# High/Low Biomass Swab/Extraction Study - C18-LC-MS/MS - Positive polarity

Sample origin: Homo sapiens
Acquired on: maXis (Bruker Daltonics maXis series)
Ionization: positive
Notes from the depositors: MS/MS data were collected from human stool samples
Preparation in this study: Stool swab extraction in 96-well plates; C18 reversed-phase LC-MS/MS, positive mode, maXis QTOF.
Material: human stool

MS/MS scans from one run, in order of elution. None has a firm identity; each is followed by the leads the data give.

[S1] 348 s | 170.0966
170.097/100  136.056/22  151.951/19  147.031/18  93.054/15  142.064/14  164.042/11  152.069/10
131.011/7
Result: Tentative composition C12H12N+.

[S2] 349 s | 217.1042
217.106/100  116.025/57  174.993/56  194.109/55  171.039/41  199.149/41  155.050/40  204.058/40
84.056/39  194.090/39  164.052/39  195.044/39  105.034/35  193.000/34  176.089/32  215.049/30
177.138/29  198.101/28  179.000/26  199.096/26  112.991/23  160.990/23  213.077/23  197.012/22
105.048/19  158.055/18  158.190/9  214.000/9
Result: No annotation.

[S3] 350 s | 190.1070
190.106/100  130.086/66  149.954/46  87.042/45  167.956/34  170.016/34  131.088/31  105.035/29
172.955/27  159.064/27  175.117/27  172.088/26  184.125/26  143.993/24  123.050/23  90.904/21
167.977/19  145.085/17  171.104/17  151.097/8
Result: Tentative composition C8H16NO4+. This scan alone may not settle the call. Much of the strong signal is not assigned to this ion.
